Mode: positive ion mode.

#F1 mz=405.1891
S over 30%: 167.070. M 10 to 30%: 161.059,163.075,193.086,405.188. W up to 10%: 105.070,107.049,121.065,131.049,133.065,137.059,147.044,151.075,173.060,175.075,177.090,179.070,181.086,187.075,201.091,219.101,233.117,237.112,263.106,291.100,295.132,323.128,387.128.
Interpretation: No formula scored well. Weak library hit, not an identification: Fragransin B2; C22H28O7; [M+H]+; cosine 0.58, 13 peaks. Elutes at 157 s.

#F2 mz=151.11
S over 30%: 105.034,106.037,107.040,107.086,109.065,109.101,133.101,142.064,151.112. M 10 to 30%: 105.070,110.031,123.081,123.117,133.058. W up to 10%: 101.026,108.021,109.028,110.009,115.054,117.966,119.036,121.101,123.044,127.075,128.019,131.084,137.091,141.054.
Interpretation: By mass alone: 133.101 C10H13+, 123.117 C9H15+, 123.081 C8H11O+, 109.101 C8H13+, 109.065 C7H9O+, 107.086 C8H11+, 105.070 C8H9+. No formula scored well. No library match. Elutes at 152 s.

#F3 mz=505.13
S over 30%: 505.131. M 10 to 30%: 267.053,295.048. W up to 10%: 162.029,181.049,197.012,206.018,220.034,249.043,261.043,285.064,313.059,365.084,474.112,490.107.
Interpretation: No formula scored well. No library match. Elutes at 156 s.

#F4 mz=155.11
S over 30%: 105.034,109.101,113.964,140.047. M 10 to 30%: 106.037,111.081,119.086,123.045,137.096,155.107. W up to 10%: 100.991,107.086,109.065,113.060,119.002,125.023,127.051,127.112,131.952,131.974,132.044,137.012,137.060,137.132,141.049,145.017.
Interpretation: No formula scored well. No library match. Elutes at 161 s.

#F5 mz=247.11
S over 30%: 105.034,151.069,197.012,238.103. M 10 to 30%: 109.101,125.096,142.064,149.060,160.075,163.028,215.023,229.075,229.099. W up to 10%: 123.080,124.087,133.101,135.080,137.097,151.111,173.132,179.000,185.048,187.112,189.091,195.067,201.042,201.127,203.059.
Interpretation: By mass alone: 133.101 C10H13+, 125.096 C8H13O+, 123.080 C8H11O+, 109.101 C8H13+. No formula scored well. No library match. Elutes at 152 s.

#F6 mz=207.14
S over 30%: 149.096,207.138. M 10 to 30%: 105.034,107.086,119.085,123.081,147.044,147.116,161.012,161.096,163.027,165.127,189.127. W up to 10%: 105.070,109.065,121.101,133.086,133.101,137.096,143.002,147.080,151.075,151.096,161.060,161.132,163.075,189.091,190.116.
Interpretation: By mass alone: 123.081 C8H11O+, 121.101 C9H13+, 109.065 C7H9O+, 107.086 C8H11+, 105.070 C8H9+. No formula scored well. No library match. Elutes at 154 s.

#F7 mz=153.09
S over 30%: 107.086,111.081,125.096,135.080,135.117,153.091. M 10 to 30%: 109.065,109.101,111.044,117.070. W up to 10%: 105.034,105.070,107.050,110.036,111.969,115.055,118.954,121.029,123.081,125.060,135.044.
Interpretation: By mass alone: 135.080 C9H11O+, 125.096 C8H13O+, 125.060 C7H9O2+, 111.081 C7H11O+, 111.044 C6H7O2+, 109.101 C8H13+, 109.065 C7H9O+, 107.086 C8H11+, 107.050 C7H7O+. No formula scored well. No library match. Elutes at 156 s.

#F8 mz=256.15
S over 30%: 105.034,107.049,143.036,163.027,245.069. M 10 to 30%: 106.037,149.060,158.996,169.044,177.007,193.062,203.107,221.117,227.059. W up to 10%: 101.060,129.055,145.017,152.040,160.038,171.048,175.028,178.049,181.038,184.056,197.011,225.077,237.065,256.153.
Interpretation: By mass alone: 107.049 C7H7O+. No formula scored well. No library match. Elutes at 159 s.

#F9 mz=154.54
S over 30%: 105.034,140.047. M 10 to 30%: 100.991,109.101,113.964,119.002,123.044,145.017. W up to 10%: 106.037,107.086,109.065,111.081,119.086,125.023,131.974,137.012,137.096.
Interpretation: No formula scored well. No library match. Elutes at 155 s.

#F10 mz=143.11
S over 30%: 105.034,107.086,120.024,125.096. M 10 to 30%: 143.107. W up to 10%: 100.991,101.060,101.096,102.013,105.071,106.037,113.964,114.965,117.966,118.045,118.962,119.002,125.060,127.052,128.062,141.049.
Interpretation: No formula scored well. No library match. Elutes at 160 s.

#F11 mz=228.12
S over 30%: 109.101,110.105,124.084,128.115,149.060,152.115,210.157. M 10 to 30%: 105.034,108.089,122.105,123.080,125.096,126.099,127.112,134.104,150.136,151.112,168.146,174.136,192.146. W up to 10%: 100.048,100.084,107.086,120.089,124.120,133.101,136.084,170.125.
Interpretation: By mass alone: 127.112 C8H15O+. No formula scored well. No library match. Elutes at 153 s.

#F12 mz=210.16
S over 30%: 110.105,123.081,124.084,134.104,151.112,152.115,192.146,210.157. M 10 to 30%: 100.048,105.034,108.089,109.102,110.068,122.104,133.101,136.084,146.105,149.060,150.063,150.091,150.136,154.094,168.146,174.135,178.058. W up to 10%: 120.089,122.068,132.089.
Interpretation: By mass alone: 151.112 C10H15O+, 150.091 C9H12NO+, 133.101 C10H13+, 123.081 C8H11O+, 109.102 C8H13+. No formula scored well. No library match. Elutes at 151 s.

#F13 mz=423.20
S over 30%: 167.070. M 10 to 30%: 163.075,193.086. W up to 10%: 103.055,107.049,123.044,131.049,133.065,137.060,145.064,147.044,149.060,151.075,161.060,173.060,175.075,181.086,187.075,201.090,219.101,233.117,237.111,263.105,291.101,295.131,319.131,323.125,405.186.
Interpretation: No formula scored well. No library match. Elutes at 157 s.

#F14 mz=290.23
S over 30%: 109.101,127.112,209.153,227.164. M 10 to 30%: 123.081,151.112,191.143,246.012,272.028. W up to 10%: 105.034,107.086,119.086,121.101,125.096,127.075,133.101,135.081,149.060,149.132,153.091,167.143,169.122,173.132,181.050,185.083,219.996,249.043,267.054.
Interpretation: No formula scored well. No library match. Elutes at 153 s.

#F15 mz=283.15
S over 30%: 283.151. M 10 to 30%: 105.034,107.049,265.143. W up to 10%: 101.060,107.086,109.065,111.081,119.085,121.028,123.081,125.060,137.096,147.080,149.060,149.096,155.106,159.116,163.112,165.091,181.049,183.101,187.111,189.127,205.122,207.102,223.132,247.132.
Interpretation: By mass alone: 159.116 C12H15+, 119.085 C9H11+, 111.081 C7H11O+, 107.086 C8H11+, 101.060 C5H9O2+. No formula scored well. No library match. Elutes at 156 s.

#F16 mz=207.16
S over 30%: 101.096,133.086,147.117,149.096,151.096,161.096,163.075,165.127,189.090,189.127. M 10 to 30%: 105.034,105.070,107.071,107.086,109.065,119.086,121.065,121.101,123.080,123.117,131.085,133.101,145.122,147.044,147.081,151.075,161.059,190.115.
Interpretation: By mass alone: 165.127 C11H17O+, 149.096 C10H13O+, 147.117 C11H15+, 145.122 C8H17O2+, 133.101 C10H13+, 133.086 C6H13O3+, 107.071 C4H11O3+, 101.096 C6H13O+. Commonly read as 133.086 (polyethylene glycol unit), though other structures fit. No formula scored well. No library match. Elutes at 161 s.

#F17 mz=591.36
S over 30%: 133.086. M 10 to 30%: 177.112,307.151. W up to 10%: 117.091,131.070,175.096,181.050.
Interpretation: By mass alone: 133.086 C6H13O3+, 131.070 C6H11O3+. Commonly read as 133.086 (polyethylene glycol unit), though other structures fit. No formula scored well. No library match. Elutes at 161 s.

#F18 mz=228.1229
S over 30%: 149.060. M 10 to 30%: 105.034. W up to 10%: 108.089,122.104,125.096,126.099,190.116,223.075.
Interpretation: No formula scored well. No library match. Elutes at 158 s.

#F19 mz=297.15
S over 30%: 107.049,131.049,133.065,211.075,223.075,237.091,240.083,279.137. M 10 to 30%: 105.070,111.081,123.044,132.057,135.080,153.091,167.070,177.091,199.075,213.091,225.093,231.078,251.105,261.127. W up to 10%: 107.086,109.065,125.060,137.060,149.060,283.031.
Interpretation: By mass alone: 135.080 C9H11O+, 125.060 C7H9O2+, 123.044 C7H7O2+, 111.081 C7H11O+, 109.065 C7H9O+, 107.086 C8H11+, 107.049 C7H7O+, 105.070 C8H9+. No formula scored well. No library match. Elutes at 158 s.

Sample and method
Listed for the study as a whole: Homo sapiens, Felis catus
Mass spectrometer: qExactive
Method: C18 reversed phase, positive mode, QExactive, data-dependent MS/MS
Extract: 70% methanol swab extract
Dataset: Fermentation Festival Samples GNPS
Keywords: Fermentation
